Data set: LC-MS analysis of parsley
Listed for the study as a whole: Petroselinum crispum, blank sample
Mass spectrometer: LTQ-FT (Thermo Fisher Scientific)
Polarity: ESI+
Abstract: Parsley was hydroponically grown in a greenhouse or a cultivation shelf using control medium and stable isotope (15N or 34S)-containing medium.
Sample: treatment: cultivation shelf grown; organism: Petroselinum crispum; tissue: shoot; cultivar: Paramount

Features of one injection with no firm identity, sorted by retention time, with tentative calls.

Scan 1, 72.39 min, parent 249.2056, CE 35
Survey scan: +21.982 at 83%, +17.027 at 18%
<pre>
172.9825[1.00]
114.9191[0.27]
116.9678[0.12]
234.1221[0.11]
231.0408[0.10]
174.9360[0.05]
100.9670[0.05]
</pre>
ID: Reads as inorganic or metal-containing ion. This scan alone may not settle the call. Confidence 0.78.

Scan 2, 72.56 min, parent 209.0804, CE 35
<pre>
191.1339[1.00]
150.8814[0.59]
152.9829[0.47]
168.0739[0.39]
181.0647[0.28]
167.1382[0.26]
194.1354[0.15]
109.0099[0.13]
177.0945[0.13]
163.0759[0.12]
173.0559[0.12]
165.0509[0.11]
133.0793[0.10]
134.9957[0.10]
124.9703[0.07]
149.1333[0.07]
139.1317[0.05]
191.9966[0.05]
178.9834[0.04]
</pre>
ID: Mass differences fit CH2O2 to 163.0759.

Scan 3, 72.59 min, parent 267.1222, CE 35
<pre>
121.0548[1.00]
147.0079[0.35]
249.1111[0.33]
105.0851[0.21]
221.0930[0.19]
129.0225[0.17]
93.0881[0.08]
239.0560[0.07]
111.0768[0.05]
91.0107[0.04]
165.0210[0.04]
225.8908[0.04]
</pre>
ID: Ion formula probably C14H19O5+. This spectrum alone may not be enough to confirm it. Much of the strong signal is not assigned to this ion.

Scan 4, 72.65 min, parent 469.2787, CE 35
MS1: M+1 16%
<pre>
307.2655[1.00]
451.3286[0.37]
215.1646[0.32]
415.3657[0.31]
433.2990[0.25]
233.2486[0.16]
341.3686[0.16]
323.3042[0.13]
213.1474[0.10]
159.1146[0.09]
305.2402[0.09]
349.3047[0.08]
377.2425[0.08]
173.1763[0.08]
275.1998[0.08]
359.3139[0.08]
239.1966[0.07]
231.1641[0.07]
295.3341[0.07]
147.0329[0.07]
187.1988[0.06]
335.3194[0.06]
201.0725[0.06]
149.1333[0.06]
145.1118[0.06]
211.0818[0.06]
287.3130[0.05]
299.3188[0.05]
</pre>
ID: By mass alone: 173.1763 C8H21N4+.

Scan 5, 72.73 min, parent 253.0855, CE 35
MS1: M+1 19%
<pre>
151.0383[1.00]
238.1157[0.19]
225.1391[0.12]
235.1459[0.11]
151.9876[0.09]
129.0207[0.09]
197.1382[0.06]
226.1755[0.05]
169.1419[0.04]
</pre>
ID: Ion formula probably C16H13O3+. Confidence 0.57.
Assigned peaks: 151.0383 C8H7O3+

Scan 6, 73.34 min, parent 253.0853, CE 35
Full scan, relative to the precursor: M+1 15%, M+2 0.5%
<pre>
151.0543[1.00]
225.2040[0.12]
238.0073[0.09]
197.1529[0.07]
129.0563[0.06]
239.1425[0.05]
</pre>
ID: Formula candidates: C16H13O3+ (score 0.14, explains 25%).

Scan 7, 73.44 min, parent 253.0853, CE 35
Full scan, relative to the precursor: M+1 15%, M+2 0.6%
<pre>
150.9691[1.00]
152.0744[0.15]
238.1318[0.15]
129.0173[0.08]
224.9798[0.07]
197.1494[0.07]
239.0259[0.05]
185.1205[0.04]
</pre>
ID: Formula candidates: C8H17N2O5S+ (score 0.24, explains 46%).

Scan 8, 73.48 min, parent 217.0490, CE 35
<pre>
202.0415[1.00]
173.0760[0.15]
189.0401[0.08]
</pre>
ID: Ion formula probably C12H9O4+. This scan alone may not settle the call. Much of the strong signal is not assigned to this ion.

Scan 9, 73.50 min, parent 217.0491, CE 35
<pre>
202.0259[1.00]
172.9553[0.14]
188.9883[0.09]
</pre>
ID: Ion formula probably C12H9O4+. Confidence 0.78.
Assigned peaks: 202.0259 C11H6O4+•
Candidates for C12H8O4 [M+H]+, with the chance of each: Bergapten, COc1c2ccoc2cc2oc(=O)ccc12: 0.27 | methoxsalen, COc1c2occc2cc2ccc(=O)oc12: 0.04 | not listed: 0.69

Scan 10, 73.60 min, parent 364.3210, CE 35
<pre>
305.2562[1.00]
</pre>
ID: Ion formula probably C23H42NO2+. Much of the strong signal is not assigned to this ion.

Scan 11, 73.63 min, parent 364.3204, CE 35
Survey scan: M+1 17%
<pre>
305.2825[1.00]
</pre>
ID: Ion formula probably C23H42NO2+.

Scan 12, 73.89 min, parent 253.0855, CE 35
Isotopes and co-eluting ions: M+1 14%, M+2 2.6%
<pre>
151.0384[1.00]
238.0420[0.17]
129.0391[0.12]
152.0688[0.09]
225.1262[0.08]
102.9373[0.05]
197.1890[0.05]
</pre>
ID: Formula candidates: C16H13O3+ (score 0.22, explains 26%).

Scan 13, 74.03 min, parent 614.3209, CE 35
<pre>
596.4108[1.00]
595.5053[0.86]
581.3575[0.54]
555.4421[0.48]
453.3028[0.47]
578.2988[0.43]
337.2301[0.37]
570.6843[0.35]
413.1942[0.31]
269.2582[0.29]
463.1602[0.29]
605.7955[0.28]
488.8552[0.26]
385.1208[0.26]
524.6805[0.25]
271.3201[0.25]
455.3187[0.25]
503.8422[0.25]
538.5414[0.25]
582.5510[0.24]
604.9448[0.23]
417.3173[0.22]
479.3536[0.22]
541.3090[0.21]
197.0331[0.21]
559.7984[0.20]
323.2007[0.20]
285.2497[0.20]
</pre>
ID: Mass differences fit 2 H2O to 578.2988. The spectrum may be mixed.

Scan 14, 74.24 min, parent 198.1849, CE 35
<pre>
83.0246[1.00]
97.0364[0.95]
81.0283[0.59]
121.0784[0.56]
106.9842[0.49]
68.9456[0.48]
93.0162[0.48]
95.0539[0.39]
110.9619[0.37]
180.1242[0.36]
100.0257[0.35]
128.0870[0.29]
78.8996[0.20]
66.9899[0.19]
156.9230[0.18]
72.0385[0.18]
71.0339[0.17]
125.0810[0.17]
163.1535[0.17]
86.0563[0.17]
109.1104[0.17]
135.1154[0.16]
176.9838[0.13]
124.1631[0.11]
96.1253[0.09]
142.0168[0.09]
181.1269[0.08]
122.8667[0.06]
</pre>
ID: Ion formula probably C12H24NO+. Much of the strong signal is not assigned to this ion.

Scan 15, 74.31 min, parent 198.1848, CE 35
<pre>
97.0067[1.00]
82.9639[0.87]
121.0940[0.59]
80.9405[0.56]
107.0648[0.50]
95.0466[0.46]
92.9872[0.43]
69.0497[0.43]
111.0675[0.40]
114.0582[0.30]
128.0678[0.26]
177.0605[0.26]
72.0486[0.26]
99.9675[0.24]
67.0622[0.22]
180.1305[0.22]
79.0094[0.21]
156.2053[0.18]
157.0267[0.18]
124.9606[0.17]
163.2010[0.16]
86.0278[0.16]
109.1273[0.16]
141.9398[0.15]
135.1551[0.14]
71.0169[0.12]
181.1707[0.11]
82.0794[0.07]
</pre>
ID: Ion formula probably C12H24NO+. This scan alone may not settle the call. Much of the strong signal is not assigned to this ion.

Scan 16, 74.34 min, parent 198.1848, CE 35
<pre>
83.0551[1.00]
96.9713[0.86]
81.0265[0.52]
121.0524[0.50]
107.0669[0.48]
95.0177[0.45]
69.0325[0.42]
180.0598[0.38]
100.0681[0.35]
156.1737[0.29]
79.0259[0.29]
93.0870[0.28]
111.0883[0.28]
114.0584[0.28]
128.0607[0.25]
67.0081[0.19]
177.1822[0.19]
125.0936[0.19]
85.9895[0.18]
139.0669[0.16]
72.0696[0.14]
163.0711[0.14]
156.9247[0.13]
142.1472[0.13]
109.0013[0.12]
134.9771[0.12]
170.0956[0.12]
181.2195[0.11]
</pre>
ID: Ion formula probably C12H24NO+. This scan alone may not settle the call. Much of the strong signal is not assigned to this ion.

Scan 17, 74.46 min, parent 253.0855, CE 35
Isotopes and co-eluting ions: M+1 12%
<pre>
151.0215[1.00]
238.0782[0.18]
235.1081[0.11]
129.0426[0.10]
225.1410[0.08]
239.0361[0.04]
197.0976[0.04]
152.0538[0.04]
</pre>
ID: Ion formula probably C16H13O3+. This scan alone may not settle the call. Much of the strong signal is not assigned to this ion.

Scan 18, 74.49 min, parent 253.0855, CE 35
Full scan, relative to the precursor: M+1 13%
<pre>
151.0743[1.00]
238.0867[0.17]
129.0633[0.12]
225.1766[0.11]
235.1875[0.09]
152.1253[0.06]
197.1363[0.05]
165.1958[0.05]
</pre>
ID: Ion formula probably C16H13O3+. This scan alone may not settle the call.

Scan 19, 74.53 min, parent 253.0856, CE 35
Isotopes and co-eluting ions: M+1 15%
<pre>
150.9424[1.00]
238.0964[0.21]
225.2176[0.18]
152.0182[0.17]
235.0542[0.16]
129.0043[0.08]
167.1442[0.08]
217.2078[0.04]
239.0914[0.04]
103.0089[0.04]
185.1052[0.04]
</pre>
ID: Ion formula probably C16H13O3+. This scan alone may not settle the call. Much of the strong signal is not assigned to this ion.
